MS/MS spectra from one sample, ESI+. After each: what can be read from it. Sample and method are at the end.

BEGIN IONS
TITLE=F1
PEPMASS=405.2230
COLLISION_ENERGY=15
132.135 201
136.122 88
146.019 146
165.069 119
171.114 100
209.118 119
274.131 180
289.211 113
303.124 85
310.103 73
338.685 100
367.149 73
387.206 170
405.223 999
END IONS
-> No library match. Formula: undetermined. RT = 7.6 min

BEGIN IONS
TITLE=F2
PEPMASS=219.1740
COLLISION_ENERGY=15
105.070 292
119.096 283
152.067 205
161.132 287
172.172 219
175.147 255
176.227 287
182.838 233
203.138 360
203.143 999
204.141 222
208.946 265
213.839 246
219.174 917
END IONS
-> Tentative composition C15H23O+. Much of the strong signal is not assigned to this ion. RT = 7.8 min

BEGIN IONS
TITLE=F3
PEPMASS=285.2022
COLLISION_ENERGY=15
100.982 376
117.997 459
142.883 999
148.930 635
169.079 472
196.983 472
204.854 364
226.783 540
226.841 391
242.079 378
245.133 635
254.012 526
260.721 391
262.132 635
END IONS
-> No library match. Formula: undetermined. RT = 8.0 min

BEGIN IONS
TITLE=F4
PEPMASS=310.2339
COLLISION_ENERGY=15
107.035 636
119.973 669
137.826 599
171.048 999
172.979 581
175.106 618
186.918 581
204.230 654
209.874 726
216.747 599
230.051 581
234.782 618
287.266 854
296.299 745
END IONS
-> Tentative composition C16H33NNaO3+. Another ion of the same compound would help confirm this. Much of the strong signal is not assigned to this ion. RT = 8.0 min

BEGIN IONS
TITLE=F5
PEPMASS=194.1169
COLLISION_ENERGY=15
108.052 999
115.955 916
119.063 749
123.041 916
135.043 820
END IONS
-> Tentative composition C11H16NO2+. Much of the strong signal is not assigned to this ion. The spectrum may be mixed. RT = 8.2 min

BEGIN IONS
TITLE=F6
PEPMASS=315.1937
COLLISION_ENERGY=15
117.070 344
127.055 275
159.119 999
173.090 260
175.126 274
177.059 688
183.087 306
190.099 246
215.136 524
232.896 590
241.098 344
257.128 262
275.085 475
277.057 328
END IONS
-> Tentative composition C20H27O3+. A better scan would help confirm this. Much of the strong signal is not assigned to this ion. RT = 8.4 min

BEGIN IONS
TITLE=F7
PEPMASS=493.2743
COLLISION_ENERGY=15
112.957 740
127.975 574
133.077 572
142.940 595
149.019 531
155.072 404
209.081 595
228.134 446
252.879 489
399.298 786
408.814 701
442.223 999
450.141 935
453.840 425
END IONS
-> Tentative composition C25H42NaO8+. May be an in-source fragment. Much of the strong signal is not assigned to this ion. The spectrum may be mixed. RT = 9.0 min

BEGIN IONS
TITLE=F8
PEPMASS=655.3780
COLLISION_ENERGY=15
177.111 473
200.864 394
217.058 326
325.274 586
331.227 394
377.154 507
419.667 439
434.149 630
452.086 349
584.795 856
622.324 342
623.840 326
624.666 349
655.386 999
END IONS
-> Tentative composition C33H60KO10+. Another ion of the same compound would help confirm this. Much of the strong signal is not assigned to this ion. RT = 9.1 min

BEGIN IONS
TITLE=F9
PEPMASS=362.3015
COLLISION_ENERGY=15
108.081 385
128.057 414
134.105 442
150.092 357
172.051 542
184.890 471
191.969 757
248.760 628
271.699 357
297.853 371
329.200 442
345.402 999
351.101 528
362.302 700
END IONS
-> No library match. Formula: undetermined. By mass alone: 150.092 C9H12NO+. RT = 9.4 min

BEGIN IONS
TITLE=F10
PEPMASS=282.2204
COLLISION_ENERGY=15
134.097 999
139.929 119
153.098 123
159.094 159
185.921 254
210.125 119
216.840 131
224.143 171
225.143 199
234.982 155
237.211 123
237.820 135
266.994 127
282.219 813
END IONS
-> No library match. Tentative formulas, best first: C20H28N+, score 0.11. By mass alone: 134.097 C9H12N+. RT = 9.8 min

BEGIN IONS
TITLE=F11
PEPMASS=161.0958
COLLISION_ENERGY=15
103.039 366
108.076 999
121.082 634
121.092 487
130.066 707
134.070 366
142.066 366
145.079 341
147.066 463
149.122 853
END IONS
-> Tentative composition C11H13O+. A better scan would help confirm this. Much of the strong signal is not assigned to this ion. RT = 10.2 min

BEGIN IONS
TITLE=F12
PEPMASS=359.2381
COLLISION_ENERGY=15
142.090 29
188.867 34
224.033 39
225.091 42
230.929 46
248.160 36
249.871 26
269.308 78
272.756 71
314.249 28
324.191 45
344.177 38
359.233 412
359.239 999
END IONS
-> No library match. Formula: undetermined. RT = 10.8 min

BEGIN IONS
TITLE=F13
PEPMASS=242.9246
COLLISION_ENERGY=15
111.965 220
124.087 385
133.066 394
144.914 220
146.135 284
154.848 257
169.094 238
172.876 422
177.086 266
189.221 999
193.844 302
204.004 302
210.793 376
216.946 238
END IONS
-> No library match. Formula: undetermined. RT = 10.8 min

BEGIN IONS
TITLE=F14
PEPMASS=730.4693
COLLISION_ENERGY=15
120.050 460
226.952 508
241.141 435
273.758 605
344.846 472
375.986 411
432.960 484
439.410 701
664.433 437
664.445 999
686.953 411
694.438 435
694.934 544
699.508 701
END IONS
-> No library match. Formula: undetermined. RT = 11.2 min

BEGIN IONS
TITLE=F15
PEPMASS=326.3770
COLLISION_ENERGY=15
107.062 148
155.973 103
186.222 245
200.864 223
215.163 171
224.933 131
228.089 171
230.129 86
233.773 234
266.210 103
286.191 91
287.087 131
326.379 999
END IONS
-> Tentatively Didecyl-dimethylammonium, CCCCCCCCCC[N+](C)(C)CCCCCCCCCC or a related isomer (C22H48N, [M]+). Much of the strong signal is not assigned to this ion. The spectrum may be mixed. RT = 11.6 min

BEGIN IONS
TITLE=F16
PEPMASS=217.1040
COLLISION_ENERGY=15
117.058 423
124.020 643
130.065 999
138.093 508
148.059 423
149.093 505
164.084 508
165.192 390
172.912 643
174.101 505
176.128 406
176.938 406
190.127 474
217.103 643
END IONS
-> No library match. Formula: undetermined. RT = 11.6 min

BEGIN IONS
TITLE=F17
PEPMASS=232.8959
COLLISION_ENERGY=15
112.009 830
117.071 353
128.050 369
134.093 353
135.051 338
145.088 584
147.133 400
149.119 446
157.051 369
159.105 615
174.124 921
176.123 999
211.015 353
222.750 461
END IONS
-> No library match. Formula: undetermined. The spectrum may be mixed. RT = 12.1 min

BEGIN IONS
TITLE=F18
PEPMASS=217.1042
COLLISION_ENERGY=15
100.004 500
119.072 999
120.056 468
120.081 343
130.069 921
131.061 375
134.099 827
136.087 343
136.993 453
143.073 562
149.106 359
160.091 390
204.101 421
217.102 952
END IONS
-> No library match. Formula: undetermined. By mass alone: 120.081 C8H10N+. RT = 12.1 min

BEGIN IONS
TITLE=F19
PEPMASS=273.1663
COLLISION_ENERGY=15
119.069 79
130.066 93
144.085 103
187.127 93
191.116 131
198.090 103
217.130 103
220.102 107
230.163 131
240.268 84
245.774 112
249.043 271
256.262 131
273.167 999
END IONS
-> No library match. Formula: undetermined. By mass alone: 119.069 C5H11O3+. The spectrum may be mixed. RT = 12.5 min

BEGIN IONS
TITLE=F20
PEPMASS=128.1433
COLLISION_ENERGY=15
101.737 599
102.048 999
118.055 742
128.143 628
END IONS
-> Composition C8H18N+; not identified further. A better scan would help confirm this. Much of the strong signal is not assigned to this ion. The spectrum may be mixed. RT = 13.2 min

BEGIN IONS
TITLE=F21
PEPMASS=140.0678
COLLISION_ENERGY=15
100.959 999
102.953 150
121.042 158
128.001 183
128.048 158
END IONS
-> Likely inorganic or metal-containing ion. A better scan would help confirm this. (p = 0.75) The spectrum may be mixed. RT = 13.4 min

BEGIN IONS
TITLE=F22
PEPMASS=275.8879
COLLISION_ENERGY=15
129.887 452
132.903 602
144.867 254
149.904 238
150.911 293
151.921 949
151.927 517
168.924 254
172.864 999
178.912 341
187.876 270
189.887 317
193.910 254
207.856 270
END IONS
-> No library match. Formula: undetermined. Losses from the precursor: C3H2O3 to 189.887. RT = 14.4 min

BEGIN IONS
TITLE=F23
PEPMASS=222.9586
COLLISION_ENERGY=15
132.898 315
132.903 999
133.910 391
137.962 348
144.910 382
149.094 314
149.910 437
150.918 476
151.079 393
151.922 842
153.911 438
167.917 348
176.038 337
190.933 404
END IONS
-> Likely inorganic or metal-containing ion. A better scan would help confirm this. (p = 0.78) The spectrum may be mixed. RT = 14.4 min

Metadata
Acquired on: Waters SYNAPT G2-S
